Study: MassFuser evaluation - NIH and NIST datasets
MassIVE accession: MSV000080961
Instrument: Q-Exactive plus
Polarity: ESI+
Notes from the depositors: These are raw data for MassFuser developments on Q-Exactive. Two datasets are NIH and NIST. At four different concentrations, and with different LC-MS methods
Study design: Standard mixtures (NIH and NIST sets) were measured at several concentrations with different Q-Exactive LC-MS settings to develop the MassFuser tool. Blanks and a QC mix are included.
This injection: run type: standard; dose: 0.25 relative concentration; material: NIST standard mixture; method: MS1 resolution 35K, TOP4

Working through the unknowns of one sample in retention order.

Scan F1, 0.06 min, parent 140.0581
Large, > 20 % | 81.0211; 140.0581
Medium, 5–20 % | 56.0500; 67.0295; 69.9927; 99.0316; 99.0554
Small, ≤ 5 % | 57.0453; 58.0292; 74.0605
No confident match or formula.

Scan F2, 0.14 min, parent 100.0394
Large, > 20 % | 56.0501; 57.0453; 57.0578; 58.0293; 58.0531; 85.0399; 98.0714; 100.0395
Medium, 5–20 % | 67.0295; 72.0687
Ion formula probably C4H6NO2+. The call may need more than this one scan.

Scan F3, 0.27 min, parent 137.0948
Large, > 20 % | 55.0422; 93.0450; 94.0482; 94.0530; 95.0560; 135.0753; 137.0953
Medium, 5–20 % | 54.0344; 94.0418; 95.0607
Not annotated.

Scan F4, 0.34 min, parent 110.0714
Large, > 20 % | 56.0137; 110.0715 [precursor]
Medium, 5–20 % | 67.0295 [C3H3N2+ (C2H5N lost)]; 68.0329; 69.0213; 83.0606 [C4H7N2+ (HCN lost)]; 93.0450 [C5H5N2+ (NH3 lost)]
Small, ≤ 5 % | 68.0373; 69.0452 [C3H5N2+ (C2H3N lost)]; 70.0529
Likely formula C5H7N3 ([M+H]+, ion C5H8N3+).
Chance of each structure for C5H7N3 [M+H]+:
- 3,4-diaminopyridine, N=c1cc[nH]cc1N, p=0.24
- 3-methylpyrazin-2-amine, Cc1nccnc1N, p=0.04
- other, p=0.72

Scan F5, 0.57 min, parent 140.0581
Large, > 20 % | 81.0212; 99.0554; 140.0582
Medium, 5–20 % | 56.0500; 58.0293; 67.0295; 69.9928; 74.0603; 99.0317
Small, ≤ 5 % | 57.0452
Not annotated.

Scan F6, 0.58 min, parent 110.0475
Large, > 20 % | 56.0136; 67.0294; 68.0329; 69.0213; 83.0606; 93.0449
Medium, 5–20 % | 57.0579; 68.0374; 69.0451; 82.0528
Losses from the precursor: CO to 82.0528, C2H2O to 68.0374.

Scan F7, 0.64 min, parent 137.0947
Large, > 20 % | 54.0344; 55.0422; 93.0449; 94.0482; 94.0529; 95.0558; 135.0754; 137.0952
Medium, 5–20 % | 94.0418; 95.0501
Unassigned.

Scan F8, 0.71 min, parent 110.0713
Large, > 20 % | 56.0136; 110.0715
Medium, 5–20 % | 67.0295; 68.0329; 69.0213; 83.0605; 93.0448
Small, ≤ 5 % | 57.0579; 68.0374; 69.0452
Likely formula C5H7N3 ([M+H]+, ion C5H8N3+).
